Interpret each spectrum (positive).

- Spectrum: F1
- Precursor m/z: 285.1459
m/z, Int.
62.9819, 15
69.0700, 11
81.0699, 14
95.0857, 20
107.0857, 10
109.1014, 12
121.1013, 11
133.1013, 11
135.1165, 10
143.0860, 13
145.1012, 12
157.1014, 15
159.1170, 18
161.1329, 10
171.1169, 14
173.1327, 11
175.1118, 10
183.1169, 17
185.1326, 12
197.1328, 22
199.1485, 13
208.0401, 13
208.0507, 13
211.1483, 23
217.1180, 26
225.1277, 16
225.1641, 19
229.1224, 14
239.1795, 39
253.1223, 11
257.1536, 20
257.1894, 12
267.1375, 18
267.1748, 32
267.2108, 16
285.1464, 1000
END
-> Small ions: 173.1327 C13H17+, 171.1169 C13H15+, 161.1329 C12H17+, 159.1170 C12H15+, 157.1014 C12H13+, 145.1012 C11H13+, 143.0860 C11H11+, 135.1165 C10H15+, 133.1013 C10H13+, 121.1013 C9H13+, 109.1014 C8H13+, 107.0857 C8H11+, 95.0857 C7H11+, 81.0699 C6H9+, 69.0700 C5H9+. No formula scored well. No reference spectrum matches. tR 18.9 min.

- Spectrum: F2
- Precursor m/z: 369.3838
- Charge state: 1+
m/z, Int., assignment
86.0966, 25, 
324.3263, 1000, C21H42NO+ (loss of C2H7N)
351.1936, 50, 
351.2331, 20, 
369.3842, 398, precursor
END
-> [M+H]+ of C23H48N2O; probably Stearamidopropyl dimethylamine, CCCCCCCCCCCCCCCCCC(=O)NCCCN(C)C or a near isomer. Likely class: Fatty Acyls. tR 19.3 min.
Structure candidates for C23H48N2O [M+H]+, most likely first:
- 0.81 Stearamidopropyl dimethylamine, CCCCCCCCCCCCCCCCCC(=O)NCCCN(C)C
- 0.19 not listed

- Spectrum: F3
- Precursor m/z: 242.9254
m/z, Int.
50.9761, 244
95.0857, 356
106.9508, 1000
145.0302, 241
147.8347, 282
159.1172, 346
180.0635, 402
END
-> No formula scored well. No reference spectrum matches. tR 20.1 min.

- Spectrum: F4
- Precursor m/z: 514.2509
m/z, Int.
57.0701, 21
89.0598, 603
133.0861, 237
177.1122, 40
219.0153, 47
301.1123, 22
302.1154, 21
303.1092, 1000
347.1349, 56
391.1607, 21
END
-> Small ions: 133.0861 C6H13O3+, 89.0598 C4H9O2+. No formula scored well. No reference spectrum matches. tR 20.3 min.

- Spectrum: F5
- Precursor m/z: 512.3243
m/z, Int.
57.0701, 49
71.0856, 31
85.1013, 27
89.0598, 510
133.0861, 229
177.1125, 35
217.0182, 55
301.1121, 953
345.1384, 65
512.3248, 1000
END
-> Small ions: 133.0861 C6H13O3+, 89.0598 C4H9O2+, 57.0701 C4H9+. No formula scored well. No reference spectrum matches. tR 20.3 min.

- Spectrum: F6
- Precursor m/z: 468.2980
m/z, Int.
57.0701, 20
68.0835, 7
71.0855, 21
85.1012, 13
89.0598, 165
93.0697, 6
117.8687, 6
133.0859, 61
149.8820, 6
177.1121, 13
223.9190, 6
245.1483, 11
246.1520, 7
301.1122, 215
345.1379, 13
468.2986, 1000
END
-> Small ions: 89.0598 C4H9O2+, 85.1012 C6H13+, 71.0855 C5H11+, 57.0701 C4H9+. No formula scored well. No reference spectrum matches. tR 20.4 min.

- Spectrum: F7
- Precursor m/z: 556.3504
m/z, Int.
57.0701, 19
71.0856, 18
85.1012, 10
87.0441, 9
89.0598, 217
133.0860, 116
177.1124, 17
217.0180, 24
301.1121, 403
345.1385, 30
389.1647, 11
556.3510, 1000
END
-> Small ions: 133.0860 C6H13O3+, 89.0598 C4H9O2+. No formula scored well. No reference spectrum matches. tR 20.3 min.

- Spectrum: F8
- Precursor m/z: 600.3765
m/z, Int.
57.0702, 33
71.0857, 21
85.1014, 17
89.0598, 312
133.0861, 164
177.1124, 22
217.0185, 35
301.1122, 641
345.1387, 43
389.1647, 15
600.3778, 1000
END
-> Small ions: 133.0861 C6H13O3+, 89.0598 C4H9O2+, 57.0702 C4H9+. No formula scored well. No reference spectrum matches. tR 20.3 min.

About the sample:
Instrument: Q Exactive HF
Setting: river, Luxembourg monitoring
Method: LC-HRMS Q Exactive HF, positive mode
Extract: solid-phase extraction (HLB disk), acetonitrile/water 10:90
Material: river surface water
Data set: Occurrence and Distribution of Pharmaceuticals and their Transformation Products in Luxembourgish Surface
